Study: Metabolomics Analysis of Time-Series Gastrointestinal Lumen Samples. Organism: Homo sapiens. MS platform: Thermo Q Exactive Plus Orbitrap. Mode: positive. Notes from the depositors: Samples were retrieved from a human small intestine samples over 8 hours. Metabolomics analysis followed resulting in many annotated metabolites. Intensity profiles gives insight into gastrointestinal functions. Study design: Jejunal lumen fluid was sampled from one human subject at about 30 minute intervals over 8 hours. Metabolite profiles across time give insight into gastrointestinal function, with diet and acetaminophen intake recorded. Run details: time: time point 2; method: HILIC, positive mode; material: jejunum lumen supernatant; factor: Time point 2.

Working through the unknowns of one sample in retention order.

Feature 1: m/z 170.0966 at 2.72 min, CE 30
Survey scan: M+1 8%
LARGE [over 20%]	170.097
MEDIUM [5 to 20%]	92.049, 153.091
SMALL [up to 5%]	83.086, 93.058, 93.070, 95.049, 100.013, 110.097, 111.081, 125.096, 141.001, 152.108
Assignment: The ion is C12H12N+.

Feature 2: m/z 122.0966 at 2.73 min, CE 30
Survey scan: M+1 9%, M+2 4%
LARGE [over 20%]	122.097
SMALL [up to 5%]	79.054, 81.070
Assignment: The ion is C8H12N+. A better scan would help confirm this.
Peak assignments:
79.054 C6H7+
81.070 C6H9+
122.097 precursor

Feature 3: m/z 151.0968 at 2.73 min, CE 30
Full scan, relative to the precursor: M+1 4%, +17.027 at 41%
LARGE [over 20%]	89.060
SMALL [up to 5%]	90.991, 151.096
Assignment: Ion C6H15O4+, likely [M+H]+ of C6H14O4; structure open. A better scan would help confirm this.
Ranked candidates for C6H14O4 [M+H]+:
Triethylene glycol, OCCOCCOCCO: 37%
not listed: 63%
Peak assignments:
89.060 C4H9O2+
151.096 precursor

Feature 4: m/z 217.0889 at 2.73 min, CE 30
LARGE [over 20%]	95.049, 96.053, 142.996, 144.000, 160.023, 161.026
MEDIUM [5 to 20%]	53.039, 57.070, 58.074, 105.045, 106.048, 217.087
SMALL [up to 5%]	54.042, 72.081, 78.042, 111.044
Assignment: Probably not a sample metabolite as such: magnesium adduct ion, MgC4H16N3O4Na+.

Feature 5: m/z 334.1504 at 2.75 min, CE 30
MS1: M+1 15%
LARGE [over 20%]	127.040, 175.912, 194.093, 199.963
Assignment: Tentative composition C14H24NO8+.

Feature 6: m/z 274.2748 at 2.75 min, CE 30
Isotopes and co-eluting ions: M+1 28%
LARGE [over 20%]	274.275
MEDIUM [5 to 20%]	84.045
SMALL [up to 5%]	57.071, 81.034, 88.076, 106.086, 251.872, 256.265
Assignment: The ion is C16H36NO2+.

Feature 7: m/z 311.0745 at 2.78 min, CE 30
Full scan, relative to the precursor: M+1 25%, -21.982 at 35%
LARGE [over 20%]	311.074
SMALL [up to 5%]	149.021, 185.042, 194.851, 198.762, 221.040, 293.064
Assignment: Ion C12H16NaO8+, likely [M+Na]+ of C12H16O8; structure open.
Peak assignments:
149.021 C6H6NaO3+
185.042 C6H10NaO5+
293.064 C12H14NaO7+
311.074 precursor

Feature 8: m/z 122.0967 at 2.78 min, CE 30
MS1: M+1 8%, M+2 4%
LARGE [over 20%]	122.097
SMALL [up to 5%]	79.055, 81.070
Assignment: The ion is C8H12N+. A better scan would help confirm this.
Peak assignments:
79.055 C6H7+
81.070 C6H9+
122.097 precursor

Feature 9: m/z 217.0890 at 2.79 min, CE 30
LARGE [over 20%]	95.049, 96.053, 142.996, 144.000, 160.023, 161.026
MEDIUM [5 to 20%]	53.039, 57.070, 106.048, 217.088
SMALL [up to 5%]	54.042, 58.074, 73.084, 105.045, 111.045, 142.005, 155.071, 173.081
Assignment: Probably not a sample metabolite as such: magnesium adduct ion, MgC4H16N3O4Na+.

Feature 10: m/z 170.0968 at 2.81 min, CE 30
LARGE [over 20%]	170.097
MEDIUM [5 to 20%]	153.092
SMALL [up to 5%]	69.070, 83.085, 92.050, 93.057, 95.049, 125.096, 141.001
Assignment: The ion is C12H12N+.

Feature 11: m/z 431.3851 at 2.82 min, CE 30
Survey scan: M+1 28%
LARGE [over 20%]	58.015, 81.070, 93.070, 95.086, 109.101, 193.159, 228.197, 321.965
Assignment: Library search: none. Tentative formulas, best first: C24H51N2O4+ 0.90. Under C24H51N2O4+: fragments: 228.197 C13H26NO2+, 193.159 C13H21O+, 109.101 C8H13+, 95.086 C7H11+, 93.070 C7H9+, 81.070 C6H9+.

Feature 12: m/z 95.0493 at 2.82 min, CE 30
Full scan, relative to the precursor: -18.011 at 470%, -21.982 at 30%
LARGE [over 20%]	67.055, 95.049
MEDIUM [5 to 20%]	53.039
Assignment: Ion C6H7O+, likely [M+H]+ of C6H6O; structure open.
Ranked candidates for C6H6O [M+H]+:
Phenol, Oc1ccccc1: 41%
bicyclo[2.2.0]hex-5-en-2-one, O=C1CC2C=CC12: 4%
not listed: 55%
Peak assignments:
53.039 C4H5+
67.055 C5H7+
95.049 precursor

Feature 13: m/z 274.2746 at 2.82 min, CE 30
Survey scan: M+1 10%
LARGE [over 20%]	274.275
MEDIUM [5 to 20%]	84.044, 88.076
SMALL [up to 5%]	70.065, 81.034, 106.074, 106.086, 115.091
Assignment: The ion is C16H36NO2+.

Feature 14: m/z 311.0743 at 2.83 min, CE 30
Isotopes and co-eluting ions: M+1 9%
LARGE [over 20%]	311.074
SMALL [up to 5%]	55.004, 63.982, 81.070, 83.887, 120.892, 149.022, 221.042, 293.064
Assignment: Tentative composition C12H16NaO8+.
Peak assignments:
81.070 C6H9+
149.022 C6H6NaO3+
221.042 C9H10NaO5+
293.064 C12H14NaO7+
311.074 precursor

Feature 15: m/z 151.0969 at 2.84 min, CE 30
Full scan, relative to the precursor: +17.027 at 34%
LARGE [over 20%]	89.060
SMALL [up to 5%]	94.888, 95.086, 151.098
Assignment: Ion C6H15O4+, likely [M+H]+ of C6H14O4; structure open.
Ranked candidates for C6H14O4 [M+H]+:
Triethylene glycol, OCCOCCOCCO: 41%
not listed: 59%
Peak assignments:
89.060 C4H9O2+
151.098 precursor

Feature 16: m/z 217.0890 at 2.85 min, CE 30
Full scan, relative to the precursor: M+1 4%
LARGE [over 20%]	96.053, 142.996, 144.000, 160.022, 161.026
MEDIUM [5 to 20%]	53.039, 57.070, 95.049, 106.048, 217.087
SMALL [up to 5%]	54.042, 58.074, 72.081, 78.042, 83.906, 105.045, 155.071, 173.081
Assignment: Probably not a sample metabolite as such: magnesium adduct ion, MgC4H16N3O4Na+.

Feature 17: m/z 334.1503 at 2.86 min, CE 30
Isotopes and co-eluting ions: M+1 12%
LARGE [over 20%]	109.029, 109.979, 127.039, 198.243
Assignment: Tentative composition C14H24NO8+. A better scan would help confirm this. Much of the strong signal is not assigned to this ion.

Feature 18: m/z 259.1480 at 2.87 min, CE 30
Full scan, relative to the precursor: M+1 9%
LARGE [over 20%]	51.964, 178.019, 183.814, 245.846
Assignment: Tentative composition C12H21N2O4+. The selected precursor is its M+2 isotope peak.

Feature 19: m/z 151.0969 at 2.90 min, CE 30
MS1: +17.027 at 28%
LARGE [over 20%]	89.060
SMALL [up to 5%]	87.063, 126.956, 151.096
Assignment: Ion C6H15O4+, likely [M+H]+ of C6H14O4; structure open.
Ranked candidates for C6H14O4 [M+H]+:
Triethylene glycol, OCCOCCOCCO: 41%
not listed: 59%
Peak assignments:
89.060 C4H9O2+
151.096 precursor

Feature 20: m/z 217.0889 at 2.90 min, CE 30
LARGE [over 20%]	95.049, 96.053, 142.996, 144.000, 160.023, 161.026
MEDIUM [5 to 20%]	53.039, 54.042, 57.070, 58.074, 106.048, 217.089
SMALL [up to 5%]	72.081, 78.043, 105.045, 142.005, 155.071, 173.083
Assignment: Probably not a sample metabolite as such: magnesium adduct ion, MgC4H16N3O4Na+.

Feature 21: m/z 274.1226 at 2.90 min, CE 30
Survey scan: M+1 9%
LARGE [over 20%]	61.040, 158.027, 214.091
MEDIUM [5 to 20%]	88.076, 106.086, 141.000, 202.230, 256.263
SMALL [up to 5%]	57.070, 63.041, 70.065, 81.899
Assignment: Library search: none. Tentative formulas, best first: C11H20N3O3S+ 0.88. If right, neutral C11H19N3O3S, [M+H]+. Under C11H20N3O3S+: peaks explained: 214.091 C10H16NO2S+, 158.027 C6H8NO2S+, 141.000 C6H5O2S+, 106.086 C4H12NO2+, 88.076 C4H10NO+, 70.065 C4H8N+, 57.070 C4H9+.

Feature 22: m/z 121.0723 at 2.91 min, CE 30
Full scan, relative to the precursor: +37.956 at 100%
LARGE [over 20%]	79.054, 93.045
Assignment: The ion is C2H9N4O2+. A better scan would help confirm this.

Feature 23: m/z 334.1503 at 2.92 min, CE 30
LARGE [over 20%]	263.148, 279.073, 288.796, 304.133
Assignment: Tentative composition C14H24NO8+. A better scan would help confirm this. Much of the strong signal is not assigned to this ion.

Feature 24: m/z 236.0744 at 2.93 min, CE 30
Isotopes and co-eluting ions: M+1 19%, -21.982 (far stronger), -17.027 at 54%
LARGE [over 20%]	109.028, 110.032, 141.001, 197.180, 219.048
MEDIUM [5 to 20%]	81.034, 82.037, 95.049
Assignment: Tentative composition C12H14NO2S+.
Peak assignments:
81.034 C5H5O+
95.049 C6H7O+
109.028 C6H5O2+
141.001 C6H5O2S+
219.048 C12H11O2S+

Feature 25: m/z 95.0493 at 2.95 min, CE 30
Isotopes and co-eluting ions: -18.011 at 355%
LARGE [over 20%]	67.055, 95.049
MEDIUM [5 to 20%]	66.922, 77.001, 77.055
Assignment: Tentative composition C6H7O+.
